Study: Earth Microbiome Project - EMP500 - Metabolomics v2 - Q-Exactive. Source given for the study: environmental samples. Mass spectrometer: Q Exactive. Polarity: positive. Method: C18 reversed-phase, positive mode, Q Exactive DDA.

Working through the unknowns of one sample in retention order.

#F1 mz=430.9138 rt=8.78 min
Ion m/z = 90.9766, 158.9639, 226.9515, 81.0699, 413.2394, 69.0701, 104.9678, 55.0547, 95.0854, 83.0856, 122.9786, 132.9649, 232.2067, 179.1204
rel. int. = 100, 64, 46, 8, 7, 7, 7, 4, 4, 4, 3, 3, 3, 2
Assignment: Likely salt cluster ion: C6H6O12Na7+. Confidence 0.84.

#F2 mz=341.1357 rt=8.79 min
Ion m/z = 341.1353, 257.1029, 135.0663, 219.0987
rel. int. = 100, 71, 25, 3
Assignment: C16H17N6O3+; most likely C16H16N6O3 as [M+H]+. No structure assigned. Confidence 0.74.
Ranked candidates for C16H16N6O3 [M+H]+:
  clathridimine, CN1C(=N)NC(=Nc2nc(Cc3ccc4c(c3)OCO4)cn2C)C1=O 13%
  Cc1noc(CNc2ncc(Cc3ccc4c(c3)OCO4)c(N)n2)n1 (in silico) 5%
  other 82%
Assigned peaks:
  341.1353 precursor
  257.1029 C13H13N4O2+ (loss of C3H4N2O)
  219.0987 C9H11N6O+ (loss of C7H6O2)
  135.0663 C6H7N4+

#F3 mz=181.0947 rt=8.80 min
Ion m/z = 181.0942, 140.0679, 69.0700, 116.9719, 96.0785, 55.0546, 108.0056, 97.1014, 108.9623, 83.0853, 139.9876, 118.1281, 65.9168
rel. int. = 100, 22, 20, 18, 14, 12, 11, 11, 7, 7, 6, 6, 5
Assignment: C7H14N2NaO2+; most likely C7H14N2O2 as [M+Na]+. No structure assigned. A better scan would help confirm this. Confidence 0.90.
Ranked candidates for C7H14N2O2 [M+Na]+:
  N-(diethylcarbamoyl)acetamide, CCN(CC)C(=O)NC(C)=O 27%
  other 73%
Assigned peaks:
  181.0942 precursor
  140.0679 C5H11NNaO2+ (loss of C2H3N)
  108.0056 C3H3NNaO2+ (loss of C4H11N)
  97.1014 C7H13+ (loss of HN2NaO2)
  96.0785 C4H11NNa+ (loss of C3H3NO2)
  83.0853 C6H11+ (loss of CH3N2NaO2)
  69.0700 C5H9+ (loss of C2H5N2NaO2)
  55.0546 C4H7+ (loss of C3H7N2NaO2)

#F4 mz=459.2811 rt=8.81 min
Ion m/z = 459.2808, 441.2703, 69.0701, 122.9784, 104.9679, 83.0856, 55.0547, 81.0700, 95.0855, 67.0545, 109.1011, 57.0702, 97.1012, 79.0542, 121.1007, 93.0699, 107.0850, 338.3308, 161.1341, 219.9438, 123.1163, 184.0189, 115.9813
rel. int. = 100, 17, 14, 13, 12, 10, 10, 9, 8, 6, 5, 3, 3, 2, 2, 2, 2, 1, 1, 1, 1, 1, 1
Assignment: Losses from the precursor: H2O to 441.2703. Low-mass fragments fit 123.1163 C9H15+, 109.1011 C8H13+, 107.0850 C8H11+, 97.1012 C7H13+, 95.0855 C7H11+, 93.0699 C7H9+, 83.0856 C6H11+, 81.0700 C6H9+, 79.0542 C6H7+, 69.0701 C5H9+, 67.0545 C5H7+, 57.0702 C4H9+.

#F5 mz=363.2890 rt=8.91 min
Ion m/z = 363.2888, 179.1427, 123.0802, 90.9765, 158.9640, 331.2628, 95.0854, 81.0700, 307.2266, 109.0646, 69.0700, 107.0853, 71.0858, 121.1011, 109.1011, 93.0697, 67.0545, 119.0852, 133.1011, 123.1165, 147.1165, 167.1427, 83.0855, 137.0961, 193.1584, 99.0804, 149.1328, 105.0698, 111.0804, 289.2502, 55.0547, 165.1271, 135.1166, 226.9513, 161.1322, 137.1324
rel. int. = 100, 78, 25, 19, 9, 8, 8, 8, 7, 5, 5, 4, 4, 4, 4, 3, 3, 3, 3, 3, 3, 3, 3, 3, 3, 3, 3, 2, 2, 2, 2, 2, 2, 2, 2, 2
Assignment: Tentatively methyl 11-(3,4-dimethyl-5-pentylfuran-2-yl)undec-10-enoate, CCCCCc1oc(C=CCCCCCCCCC(=O)OC)c(C)c1C or a related isomer (C23H38O3, [M+H]+). Likely class: Fatty Acyls. Confidence 0.52.
Ranked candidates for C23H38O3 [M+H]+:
  methyl 11-(3,4-dimethyl-5-pentylfuran-2-yl)undec-10-enoate, CCCCCc1oc(C=CCCCCCCCCC(=O)OC)c(C)c1C 35%
  other 65%
Assigned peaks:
  363.2888 precursor
  331.2628 C22H35O2+ (loss of CH4O)
  307.2266 C19H31O3+ (loss of C4H8)
  179.1427 C12H19O+ (loss of C11H20O2)
  133.1011 C10H13+
  123.1165 C9H15+
  123.0802 C8H11O+
  119.0852 C9H11+
  109.1011 C8H13+
  109.0646 C7H9O+
  107.0853 C8H11+
  95.0854 C7H11+
  93.0697 C7H9+
  81.0700 C6H9+
  71.0858 C5H11+
  69.0700 C5H9+
  67.0545 C5H7+

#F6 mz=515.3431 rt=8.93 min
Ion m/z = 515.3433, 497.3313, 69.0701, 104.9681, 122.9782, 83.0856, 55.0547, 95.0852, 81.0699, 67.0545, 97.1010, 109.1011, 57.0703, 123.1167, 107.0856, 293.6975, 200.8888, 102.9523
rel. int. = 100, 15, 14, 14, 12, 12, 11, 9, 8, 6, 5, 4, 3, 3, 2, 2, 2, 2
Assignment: Losses from the precursor: H2O to 497.3313. Low-mass fragments fit 123.1167 C9H15+, 109.1011 C8H13+, 107.0856 C8H11+, 97.1010 C7H13+, 95.0852 C7H11+, 83.0856 C6H11+, 81.0699 C6H9+, 69.0701 C5H9+, 67.0545 C5H7+.

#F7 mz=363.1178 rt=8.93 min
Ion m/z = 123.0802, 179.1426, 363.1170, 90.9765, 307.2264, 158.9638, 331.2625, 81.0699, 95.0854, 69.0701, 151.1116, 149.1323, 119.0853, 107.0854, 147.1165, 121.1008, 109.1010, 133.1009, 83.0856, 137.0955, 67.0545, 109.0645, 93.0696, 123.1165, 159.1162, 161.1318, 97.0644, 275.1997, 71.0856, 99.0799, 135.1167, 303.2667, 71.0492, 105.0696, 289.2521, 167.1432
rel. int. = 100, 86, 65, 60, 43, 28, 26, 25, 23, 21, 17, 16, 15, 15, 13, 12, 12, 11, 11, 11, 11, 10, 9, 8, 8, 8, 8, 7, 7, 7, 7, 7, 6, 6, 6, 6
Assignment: Tentative composition C16H16N6NaO3+. This ion alone may not settle the call.

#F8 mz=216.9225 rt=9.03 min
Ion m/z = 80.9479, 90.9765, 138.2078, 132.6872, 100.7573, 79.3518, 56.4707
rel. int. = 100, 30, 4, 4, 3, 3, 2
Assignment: Likely salt cluster ion: C2H2O4ClNa4+. Confidence 0.97.

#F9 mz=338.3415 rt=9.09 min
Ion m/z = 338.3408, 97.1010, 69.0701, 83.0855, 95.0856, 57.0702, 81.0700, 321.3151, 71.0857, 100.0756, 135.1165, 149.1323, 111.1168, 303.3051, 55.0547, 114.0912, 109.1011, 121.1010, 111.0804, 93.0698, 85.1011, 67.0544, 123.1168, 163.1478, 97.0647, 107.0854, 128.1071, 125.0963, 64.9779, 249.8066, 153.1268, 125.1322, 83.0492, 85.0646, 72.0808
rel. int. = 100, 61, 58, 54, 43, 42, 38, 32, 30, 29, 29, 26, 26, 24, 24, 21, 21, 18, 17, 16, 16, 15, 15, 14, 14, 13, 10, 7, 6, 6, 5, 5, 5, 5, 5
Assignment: C22H44NO+; most likely C22H43NO as [M+H]+. No structure assigned. Confidence 0.93.
Assigned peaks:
  338.3408 precursor
  321.3151 C22H41O+ (loss of NH3)
  303.3051 C22H39+ (loss of H2O + NH3)
  163.1478 C12H19+ (loss of C10H25NO)
  153.1268 C10H17O+ (loss of C12H27N)
  149.1323 C11H17+ (loss of C11H27NO)
  135.1165 C10H15+
  128.1071 C7H14NO+
  125.1322 C9H17+
  125.0963 C8H13O+
  123.1168 C9H15+
  114.0912 C6H12NO+
  111.1168 C8H15+
  111.0804 C7H11O+
  109.1011 C8H13+
  107.0854 C8H11+
  100.0756 C5H10NO+
  97.1010 C7H13+
  97.0647 C6H9O+
  95.0856 C7H11+
  93.0698 C7H9+
  85.1011 C6H13+
  85.0646 C5H9O+
  83.0855 C6H11+
  83.0492 C5H7O+
  81.0700 C6H9+
  72.0808 C4H10N+
  71.0857 C5H11+
  69.0701 C5H9+
  67.0544 C5H7+
  57.0702 C4H9+
  55.0547 C4H7+

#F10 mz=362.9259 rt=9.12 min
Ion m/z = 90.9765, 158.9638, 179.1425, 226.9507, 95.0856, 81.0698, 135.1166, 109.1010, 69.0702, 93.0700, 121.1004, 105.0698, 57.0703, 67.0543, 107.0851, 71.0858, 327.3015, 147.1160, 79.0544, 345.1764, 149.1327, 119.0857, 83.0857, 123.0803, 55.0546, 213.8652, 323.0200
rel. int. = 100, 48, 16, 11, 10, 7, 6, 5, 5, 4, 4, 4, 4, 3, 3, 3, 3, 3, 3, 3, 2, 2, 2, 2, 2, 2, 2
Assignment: Likely inorganic or metal-containing ion. Confidence 0.80.

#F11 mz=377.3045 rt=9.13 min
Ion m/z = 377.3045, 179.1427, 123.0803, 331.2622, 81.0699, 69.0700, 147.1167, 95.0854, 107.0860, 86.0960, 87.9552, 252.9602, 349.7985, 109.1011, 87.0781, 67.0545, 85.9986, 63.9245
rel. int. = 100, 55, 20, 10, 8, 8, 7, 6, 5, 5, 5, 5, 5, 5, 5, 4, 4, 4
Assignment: Tentative composition C24H41O3+. Confidence 0.74.
Assigned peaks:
  377.3045 precursor
  331.2622 C22H35O2+ (loss of C2H6O)
  179.1427 C12H19O+ (loss of C12H22O2)
  147.1167 C11H15+
  123.0803 C8H11O+
  109.1011 C8H13+
  107.0860 C8H11+
  95.0854 C7H11+
  81.0699 C6H9+
  69.0700 C5H9+
  67.0545 C5H7+

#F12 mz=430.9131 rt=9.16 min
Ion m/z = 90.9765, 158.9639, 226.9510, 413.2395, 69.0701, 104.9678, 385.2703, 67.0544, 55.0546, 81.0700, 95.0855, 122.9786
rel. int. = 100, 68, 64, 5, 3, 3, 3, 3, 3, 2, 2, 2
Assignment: Likely salt cluster ion: C6H6O12Na7+. Confidence 0.84.

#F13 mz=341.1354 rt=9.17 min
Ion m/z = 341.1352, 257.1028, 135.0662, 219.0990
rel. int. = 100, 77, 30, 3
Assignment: C16H17N6O3+; most likely C16H16N6O3 as [M+H]+. No structure assigned. Confidence 0.74.
Ranked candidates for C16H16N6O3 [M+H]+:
  clathridimine, CN1C(=N)NC(=Nc2nc(Cc3ccc4c(c3)OCO4)cn2C)C1=O 13%
  Cc1noc(CNc2ncc(Cc3ccc4c(c3)OCO4)c(N)n2)n1 (in silico) 5%
  other 82%
Assigned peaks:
  341.1352 precursor
  257.1028 C13H13N4O2+ (loss of C3H4N2O)
  219.0990 C9H11N6O+ (loss of C7H6O2)
  135.0662 C6H7N4+

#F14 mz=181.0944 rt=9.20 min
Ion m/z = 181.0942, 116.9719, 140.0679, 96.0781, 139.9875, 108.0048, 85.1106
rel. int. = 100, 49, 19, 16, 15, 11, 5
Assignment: Tentative composition C7H14N2NaO2+.

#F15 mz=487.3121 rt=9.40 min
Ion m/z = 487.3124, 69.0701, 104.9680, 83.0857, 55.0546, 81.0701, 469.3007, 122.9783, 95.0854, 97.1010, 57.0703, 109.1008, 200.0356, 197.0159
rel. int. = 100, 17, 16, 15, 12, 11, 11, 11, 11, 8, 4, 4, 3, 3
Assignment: Losses from the precursor: H2O to 469.3007. Low-mass fragments fit 109.1008 C8H13+, 97.1010 C7H13+, 95.0854 C7H11+, 83.0857 C6H11+, 81.0701 C6H9+, 69.0701 C5H9+, 57.0703 C4H9+, 55.0546 C4H7+.

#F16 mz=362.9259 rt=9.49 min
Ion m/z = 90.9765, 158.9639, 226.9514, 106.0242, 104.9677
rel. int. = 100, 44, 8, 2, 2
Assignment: Likely salt cluster ion: C5H5O10Na6+. Confidence 0.94.
